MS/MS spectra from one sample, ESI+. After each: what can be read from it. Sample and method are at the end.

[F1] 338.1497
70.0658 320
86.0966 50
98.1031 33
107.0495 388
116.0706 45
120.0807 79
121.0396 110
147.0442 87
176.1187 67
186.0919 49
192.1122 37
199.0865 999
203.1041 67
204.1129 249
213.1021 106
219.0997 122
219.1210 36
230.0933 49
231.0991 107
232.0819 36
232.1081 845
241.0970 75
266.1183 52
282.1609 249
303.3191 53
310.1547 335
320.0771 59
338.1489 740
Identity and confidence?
Ion formula probably C19H20N3O3+. Estimated probability 0.63. RT = 2.2 min.
Peak assignments: 338.1489 C19H20N3O3+ precursor | 282.1609 C17H20N3O+ (C2O2 lost) | 266.1183 C17H16NO2+ (C2H4N2O lost) | 241.0970 C14H13N2O2+ (C5H7NO lost) | 232.1081 C12H14N3O2+ | 230.0933 C12H12N3O2+ | 213.1021 C13H13N2O+ | 204.1129 C11H14N3O+ | 199.0865 C12H11N2O+ | 186.0919 C12H12NO+ | 176.1187 C10H14N3+ | 147.0442 C9H7O2+ | 121.0396 C6H5N2O+ | 120.0807 C8H10N+ | 116.0706 C5H10NO2+ | 107.0495 C7H7O+ | 86.0966 C5H12N+ | 70.0658 C4H8N+

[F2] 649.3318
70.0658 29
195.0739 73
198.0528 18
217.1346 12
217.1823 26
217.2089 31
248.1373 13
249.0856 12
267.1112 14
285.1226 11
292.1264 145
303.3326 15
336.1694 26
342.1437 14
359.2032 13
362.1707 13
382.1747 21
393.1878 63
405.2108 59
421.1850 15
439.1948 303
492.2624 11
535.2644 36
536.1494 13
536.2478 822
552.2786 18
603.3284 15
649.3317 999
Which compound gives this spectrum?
Tentatively Isoleucine, L-prolyl-phenylalanyl-prolylglycyl-prolyl-, CCC(C)C(NC(=O)C1CCCN1C(=O)CNC(=O)C1CCCN1C(=O)C(Cc1ccccc1)NC(=O)C1CCCN1)C(=O)O or a related isomer (C32H46N6O7, [M+Na]+). Estimated probability 0.69. RT = 2.2 min.
Peak assignments: 649.3317 C32H46N6NaO7+ precursor | 536.2478 C26H35N5NaO6+ | 535.2644 C26H36N6NaO5+ | 439.1948 C18H27N6O7+ | 292.1264 C9H18N5O6+
Candidates for C32H46N6O7 [M+Na]+, with the chance of each: Isoleucine, L-prolyl-phenylalanyl-prolylglycyl-prolyl-, CCC(C)C(NC(=O)C1CCCN1C(=O)CNC(=O)C1CCCN1C(=O)C(Cc1ccccc1)NC(=O)C1CCCN1)C(=O)O 0.69 | CC(C)CC(NC(=O)C1CCCN1C(=O)CNC(=O)C1CCCN1C(=O)C(Cc1ccccc1)NC(=O)C1CCCN1)C(=O)O (in silico) 0.03 | something else 0.28

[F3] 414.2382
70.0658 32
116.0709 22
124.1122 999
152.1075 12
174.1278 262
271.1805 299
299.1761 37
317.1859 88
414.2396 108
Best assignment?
Tentative formulas, best first: C23H32N3O4+ (94% of fragment height). Top candidate: [M+H]+ of C23H31N3O4. Assuming C23H32N3O4+: assigned ions: 317.1859 C18H25N2O3+, 271.1805 C17H23N2O+, 174.1278 C12H16N+, 124.1122 C8H14N+. RT = 2.3 min

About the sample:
Organism: Staphylococcus
Acquired on: Q Exactive HF
Preparation in this study: Butanol extraction of culture supernatant; LC-MS/MS on Q Exactive HF.
This injection: medium: TSB
Data set: Staphylococcus epidermidis antimicrobial peptides and heterologous BGC knockout
